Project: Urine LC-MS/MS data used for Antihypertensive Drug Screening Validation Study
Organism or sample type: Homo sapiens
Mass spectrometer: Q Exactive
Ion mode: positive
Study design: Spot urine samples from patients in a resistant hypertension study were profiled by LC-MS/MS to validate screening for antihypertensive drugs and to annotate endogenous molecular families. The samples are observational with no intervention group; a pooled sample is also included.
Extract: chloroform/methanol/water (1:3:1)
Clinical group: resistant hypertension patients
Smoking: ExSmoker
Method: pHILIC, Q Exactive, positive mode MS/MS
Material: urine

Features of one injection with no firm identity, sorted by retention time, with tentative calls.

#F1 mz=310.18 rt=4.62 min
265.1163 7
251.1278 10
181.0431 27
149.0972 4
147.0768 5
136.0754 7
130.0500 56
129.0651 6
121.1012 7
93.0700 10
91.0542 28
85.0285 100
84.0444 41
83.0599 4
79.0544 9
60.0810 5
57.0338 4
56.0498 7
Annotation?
By mass alone: 147.0768 C5H11N2O3+, 136.0754 C8H10NO+, 121.1012 C9H13+, 93.0700 C7H9+, 91.0542 C7H7+, 85.0285 C4H5O2+, 84.0444 C4H6NO+, 79.0544 C6H7+, 60.0810 C3H10N+, 56.0498 C3H6N+. Often a marker: 91.0542 (benzyl or tropylium), 85.0285 (the acylcarnitine marker), 84.0444 (glutamate or glutamine fragment); isomers are possible.

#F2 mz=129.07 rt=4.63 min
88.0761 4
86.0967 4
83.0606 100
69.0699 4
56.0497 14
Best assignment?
No annotation.

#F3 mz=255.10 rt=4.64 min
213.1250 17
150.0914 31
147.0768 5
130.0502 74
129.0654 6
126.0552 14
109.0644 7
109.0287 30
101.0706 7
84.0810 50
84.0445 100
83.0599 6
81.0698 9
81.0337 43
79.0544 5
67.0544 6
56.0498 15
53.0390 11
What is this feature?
By mass alone: 150.0914 C9H12NO+, 147.0768 C5H11N2O3+, 109.0644 C7H9O+, 109.0287 C6H5O2+, 101.0706 C4H9N2O+, 84.0810 C5H10N+, 84.0445 C4H6NO+, 83.0599 C4H7N2+, 81.0698 C6H9+, 81.0337 C5H5O+, 79.0544 C6H7+, 67.0544 C5H7+, 56.0498 C3H6N+, 53.0390 C4H5+. Often a marker: 84.0810 (lysine or pipecolate immonium), 84.0445 (glutamate or glutamine fragment); isomers are possible.

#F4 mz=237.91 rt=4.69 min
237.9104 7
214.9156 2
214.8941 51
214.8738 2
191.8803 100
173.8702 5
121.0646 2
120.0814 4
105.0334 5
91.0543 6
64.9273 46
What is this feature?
Likely inorganic or metal-containing ion. Estimated probability 0.80.

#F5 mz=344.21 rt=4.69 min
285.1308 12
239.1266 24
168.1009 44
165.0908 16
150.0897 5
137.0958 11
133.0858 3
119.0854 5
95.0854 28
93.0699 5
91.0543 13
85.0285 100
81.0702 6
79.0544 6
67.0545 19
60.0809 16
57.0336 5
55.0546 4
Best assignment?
By mass alone: 137.0958 C9H13O+, 95.0854 C7H11+, 91.0543 C7H7+, 85.0285 C4H5O2+, 81.0702 C6H9+, 79.0544 C6H7+, 67.0545 C5H7+, 60.0809 C3H10N+. Often a marker: 85.0285 (the acylcarnitine marker); isomers are possible.

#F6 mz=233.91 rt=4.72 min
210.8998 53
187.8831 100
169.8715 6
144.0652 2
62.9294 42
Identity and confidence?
Likely inorganic or metal-containing ion. Estimated probability 0.80.

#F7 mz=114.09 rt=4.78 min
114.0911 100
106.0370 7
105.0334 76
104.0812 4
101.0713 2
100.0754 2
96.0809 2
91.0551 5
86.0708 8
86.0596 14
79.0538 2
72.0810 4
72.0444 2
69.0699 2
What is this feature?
By mass alone: 86.0708 C3H8N3+, 86.0596 C4H8NO+, 72.0810 C4H10N+.

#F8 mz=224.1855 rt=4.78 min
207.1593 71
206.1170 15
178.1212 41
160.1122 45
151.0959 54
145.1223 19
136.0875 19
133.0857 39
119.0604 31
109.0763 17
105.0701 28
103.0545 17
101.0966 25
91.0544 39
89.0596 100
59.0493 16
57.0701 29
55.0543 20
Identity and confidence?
By mass alone: 109.0763 C6H9N2+.

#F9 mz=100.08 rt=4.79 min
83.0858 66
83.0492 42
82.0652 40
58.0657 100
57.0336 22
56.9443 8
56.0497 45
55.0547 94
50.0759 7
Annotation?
No annotation.

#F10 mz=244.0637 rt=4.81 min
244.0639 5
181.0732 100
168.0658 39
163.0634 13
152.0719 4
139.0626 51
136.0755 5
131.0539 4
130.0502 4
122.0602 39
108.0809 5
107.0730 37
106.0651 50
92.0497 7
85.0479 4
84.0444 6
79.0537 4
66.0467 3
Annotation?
By mass alone: 168.0658 C8H10NO3+, 122.0602 C7H8NO+, 106.0651 C7H8N+, 92.0497 C6H6N+, 84.0444 C4H6NO+.

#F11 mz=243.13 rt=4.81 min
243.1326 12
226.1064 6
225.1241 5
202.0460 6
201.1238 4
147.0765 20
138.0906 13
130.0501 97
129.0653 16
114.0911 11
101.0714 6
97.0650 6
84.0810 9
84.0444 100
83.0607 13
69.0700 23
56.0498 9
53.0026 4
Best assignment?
By mass alone: 147.0765 C5H11N2O3+, 114.0911 C6H12NO+, 101.0714 C4H9N2O+, 84.0810 C5H10N+, 69.0700 C5H9+, 56.0498 C3H6N+.

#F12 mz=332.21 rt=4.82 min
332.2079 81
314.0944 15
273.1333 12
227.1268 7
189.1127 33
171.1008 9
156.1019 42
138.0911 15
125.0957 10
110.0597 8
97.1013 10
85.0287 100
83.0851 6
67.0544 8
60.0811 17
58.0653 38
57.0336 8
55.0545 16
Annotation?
By mass alone: 156.1019 C8H14NO2+, 138.0911 C8H12NO+, 125.0957 C8H13O+, 110.0597 C6H8NO+, 97.1013 C7H13+, 85.0287 C4H5O2+, 83.0851 C6H11+, 67.0544 C5H7+, 60.0811 C3H10N+, 58.0653 C3H8N+, 57.0336 C3H5O+, 55.0545 C4H7+. Often a marker: 85.0287 (the acylcarnitine marker); isomers are possible.

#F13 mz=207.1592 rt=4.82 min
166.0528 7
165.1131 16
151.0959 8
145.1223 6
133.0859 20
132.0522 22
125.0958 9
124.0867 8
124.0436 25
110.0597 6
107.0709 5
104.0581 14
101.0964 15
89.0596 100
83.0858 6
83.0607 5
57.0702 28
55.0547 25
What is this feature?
By mass alone: 165.1131 C8H13N4+, 145.1223 C8H17O2+, 133.0859 C6H13O3+, 124.0867 C6H10N3+, 101.0964 C6H13O+, 89.0596 C4H9O2+, 83.0607 C4H7N2+, 57.0702 C4H9+. Often a marker: 133.0859 (polyethylene glycol unit), 89.0596 (polyethylene glycol unit); isomers are possible.

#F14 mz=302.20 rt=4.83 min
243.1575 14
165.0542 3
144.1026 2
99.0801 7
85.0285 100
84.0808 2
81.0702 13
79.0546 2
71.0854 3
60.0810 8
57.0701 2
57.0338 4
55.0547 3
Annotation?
By mass alone: 99.0801 C6H11O+, 85.0285 C4H5O2+, 81.0702 C6H9+, 60.0810 C3H10N+. Often a marker: 85.0285 (the acylcarnitine marker); isomers are possible.

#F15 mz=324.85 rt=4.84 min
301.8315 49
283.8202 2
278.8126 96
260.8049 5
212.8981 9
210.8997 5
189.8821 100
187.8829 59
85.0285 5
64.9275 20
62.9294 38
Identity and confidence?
Likely inorganic or metal-containing ion. Estimated probability 0.80.
